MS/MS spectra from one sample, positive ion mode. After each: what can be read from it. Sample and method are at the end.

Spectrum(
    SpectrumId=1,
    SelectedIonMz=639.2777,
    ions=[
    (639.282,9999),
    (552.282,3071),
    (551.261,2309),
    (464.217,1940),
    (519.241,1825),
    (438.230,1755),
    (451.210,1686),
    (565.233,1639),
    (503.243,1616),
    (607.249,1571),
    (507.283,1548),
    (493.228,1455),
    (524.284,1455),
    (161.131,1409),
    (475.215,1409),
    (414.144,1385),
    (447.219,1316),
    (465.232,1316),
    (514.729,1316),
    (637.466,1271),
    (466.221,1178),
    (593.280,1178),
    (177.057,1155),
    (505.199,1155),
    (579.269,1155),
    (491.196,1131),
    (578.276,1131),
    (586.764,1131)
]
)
Best ion formula, uncertain: C36H39N4O7+. A better scan would help confirm this. (p = 0.58). Retention 26.8 min.
Peak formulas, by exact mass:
177.057 C13H7N+•
414.144 C24H20N3O4+
438.230 C29H30N2O2+•
447.219 C31H29NO2+•
464.217 C26H30N3O5+
466.221 C27H32NO6+
475.215 C35H27N2+
491.196 C31H27N2O4+
493.228 C35H29N2O+
519.241 C34H33NO4+•
552.282 C34H38N3O4+ (loss of C2HNO3)
565.233 C34H33N2O6+ (loss of C2H6N2O)
639.282 precursor

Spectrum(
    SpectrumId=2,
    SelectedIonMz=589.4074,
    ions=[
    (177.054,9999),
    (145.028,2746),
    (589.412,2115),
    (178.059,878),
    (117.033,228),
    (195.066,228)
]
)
Best ion formula, uncertain: C35H57O7+. (p = 0.80). Retention 27.0 min.
Peak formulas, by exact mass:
145.028 C9H5O2+
177.054 C10H9O3+
589.412 precursor

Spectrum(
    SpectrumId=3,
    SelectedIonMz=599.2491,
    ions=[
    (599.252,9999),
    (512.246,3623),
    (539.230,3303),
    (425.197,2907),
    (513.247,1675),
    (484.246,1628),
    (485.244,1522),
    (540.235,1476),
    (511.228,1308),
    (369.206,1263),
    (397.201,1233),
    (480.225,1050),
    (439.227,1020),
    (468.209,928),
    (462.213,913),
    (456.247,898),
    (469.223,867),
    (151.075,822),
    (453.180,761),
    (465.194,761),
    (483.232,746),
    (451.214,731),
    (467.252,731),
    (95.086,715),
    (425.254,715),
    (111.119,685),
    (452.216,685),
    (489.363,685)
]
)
Losses from the precursor: C2H4O2 to 539.230. By mass alone: 151.075 C9H11O2+. No formula scored well. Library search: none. Retention 26.1 min.

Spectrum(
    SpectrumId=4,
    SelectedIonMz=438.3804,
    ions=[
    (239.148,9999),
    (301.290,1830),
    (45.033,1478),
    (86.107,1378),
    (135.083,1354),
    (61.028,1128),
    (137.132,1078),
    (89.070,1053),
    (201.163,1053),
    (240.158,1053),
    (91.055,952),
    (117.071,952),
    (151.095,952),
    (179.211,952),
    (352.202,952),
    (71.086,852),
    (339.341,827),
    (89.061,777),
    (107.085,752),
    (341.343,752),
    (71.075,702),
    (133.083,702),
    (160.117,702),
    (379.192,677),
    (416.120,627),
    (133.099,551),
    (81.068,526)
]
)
By mass alone: 137.132 C10H17+, 107.085 C8H11+, 89.070 C3H9N2O+, 71.086 C5H11+, 61.028 C2H5O2+, 45.033 C2H5O+. No formula scored well. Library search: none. Retention 27.1 min.

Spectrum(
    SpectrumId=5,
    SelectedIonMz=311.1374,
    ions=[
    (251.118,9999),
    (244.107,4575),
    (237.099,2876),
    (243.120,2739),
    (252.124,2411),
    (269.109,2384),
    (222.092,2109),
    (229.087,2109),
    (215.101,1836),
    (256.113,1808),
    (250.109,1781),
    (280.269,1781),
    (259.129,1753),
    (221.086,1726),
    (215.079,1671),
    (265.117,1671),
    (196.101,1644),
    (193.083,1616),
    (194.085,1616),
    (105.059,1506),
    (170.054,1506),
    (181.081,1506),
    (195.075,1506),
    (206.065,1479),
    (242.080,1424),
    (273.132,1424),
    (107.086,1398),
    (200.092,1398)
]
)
Likely formula C18H18N2O3 ([M+H]+, ion C18H19N2O3+). Retention 26.9 min.

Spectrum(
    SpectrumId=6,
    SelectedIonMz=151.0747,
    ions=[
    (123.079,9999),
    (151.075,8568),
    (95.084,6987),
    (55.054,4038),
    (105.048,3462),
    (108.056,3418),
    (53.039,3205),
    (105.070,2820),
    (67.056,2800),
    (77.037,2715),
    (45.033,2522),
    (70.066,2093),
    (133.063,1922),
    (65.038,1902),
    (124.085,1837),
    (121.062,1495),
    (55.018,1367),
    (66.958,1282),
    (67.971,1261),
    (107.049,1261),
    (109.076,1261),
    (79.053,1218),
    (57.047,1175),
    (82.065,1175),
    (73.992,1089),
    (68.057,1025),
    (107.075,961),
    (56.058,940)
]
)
Losses from the precursor: H2O to 133.063, CO to 123.079, CH2O2 to 105.070. By mass alone: 109.076 C6H9N2+, 107.049 C7H7O+, 105.070 C8H9+, 82.065 C5H8N+, 70.066 C4H8N+, 65.038 C5H5+, 55.054 C4H7+, 55.018 C3H3O+, 53.039 C4H5+, 45.033 C2H5O+. No formula scored well. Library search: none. Retention 26.6 min.

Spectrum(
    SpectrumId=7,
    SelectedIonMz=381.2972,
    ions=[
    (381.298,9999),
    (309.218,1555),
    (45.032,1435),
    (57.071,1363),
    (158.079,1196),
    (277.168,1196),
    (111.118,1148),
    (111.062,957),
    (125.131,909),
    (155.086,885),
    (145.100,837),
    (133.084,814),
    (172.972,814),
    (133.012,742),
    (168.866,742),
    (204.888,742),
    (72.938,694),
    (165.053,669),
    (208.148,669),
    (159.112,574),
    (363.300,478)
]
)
Best ion formula, uncertain: C21H42NaO4+. Another ion of the same compound would help confirm this. Retention 26.3 min.

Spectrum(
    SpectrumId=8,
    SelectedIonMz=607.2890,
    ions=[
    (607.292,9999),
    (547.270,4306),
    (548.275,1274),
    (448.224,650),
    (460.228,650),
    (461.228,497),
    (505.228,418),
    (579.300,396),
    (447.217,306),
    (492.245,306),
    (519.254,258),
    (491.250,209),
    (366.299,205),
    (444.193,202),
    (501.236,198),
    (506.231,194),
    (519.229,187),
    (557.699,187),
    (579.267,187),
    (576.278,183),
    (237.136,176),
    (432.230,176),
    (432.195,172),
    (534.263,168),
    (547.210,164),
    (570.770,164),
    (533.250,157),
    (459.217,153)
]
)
Best ion formula, uncertain: C36H39N4O5+. (p = 0.88). Retention 27.5 min.
Peak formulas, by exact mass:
460.228 C32H30NO2+
461.228 C27H31N3O4+•
501.236 C30H33N2O5+
547.270 C34H35N4O3+ (loss of C2H4O2)
607.292 precursor

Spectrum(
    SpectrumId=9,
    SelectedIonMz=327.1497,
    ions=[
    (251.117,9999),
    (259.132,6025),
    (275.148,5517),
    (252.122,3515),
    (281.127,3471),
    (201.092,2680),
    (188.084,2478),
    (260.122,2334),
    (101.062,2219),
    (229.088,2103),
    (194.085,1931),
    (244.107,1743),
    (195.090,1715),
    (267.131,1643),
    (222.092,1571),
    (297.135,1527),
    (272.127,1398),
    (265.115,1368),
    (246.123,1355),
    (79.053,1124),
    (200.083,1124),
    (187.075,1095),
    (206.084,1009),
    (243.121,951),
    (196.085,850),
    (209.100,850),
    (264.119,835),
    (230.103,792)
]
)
Likely calcium adduct ion: CaC13H27N4OS+. (p = 0.53). Retention 26.9 min.

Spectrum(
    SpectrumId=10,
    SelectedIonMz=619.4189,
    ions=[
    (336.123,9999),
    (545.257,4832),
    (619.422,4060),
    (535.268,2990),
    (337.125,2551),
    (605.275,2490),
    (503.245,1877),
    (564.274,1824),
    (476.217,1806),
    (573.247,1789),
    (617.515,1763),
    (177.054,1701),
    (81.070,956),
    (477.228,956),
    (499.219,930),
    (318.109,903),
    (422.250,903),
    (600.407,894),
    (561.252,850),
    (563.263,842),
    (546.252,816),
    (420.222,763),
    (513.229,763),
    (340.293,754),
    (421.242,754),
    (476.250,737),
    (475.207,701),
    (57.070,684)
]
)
By mass alone: 81.070 C6H9+. No formula scored well. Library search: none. Retention 26.3 min.

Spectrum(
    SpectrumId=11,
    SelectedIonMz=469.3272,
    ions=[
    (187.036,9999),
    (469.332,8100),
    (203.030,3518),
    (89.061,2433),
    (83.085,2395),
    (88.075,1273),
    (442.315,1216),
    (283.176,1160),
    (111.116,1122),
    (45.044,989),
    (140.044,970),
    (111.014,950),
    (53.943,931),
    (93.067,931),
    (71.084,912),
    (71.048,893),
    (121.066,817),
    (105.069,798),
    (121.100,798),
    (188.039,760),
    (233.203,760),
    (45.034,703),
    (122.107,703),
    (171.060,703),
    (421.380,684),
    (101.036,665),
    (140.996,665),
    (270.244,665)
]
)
Best ion formula, uncertain: C30H45O4+. A better scan would help confirm this. Some main peaks are unassigned, so the spectrum may be mixed. Retention 26.9 min.

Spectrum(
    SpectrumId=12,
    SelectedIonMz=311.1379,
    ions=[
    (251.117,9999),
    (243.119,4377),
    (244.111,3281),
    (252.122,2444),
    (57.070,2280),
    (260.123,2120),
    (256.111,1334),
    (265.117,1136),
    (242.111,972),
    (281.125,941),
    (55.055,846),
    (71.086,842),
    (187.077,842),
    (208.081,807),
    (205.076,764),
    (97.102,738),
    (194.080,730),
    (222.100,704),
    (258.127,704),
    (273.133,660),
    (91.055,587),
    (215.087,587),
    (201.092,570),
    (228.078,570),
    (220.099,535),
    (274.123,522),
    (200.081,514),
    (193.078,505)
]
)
[M+H]+ of C18H18N2O3; a weak lead is Orantinib, Cc1[nH]c(C=C2C(O)=Nc3ccccc32)c(C)c1CCC(=O)O or something close to it. Retention 26.2 min.

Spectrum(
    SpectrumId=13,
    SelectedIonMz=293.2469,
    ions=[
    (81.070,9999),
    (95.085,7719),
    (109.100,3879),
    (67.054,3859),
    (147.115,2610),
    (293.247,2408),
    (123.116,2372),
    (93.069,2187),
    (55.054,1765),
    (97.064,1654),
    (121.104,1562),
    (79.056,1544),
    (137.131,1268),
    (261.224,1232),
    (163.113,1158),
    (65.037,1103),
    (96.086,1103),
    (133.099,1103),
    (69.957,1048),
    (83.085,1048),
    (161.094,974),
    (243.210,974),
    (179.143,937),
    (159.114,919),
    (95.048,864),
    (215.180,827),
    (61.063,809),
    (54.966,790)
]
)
Ion formula C19H33O2+; adduct and structure open. A better scan would help confirm this. (p = 0.97). Retention 26.1 min.
Peak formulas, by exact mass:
55.054 C4H7+
67.054 C5H7+
81.070 C6H9+
83.085 C6H11+
93.069 C7H9+
95.048 C6H7O+
95.085 C7H11+
97.064 C6H9O+
109.100 C8H13+
123.116 C9H15+
137.131 C10H17+
179.143 C12H19O+
215.180 C16H23+ (loss of C3H10O2)
243.210 C18H27+ (loss of CH6O2)
293.247 precursor

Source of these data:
Species: Nepenthes x ventrata
Acquired on: Bruker Daltonics maXis series
Time: 72 h
Material: leaf blade
Method: concentrated injection, positive mode
Extract: polar (methanol buffer)
Treatment: fed Drosophila melanogaster
Data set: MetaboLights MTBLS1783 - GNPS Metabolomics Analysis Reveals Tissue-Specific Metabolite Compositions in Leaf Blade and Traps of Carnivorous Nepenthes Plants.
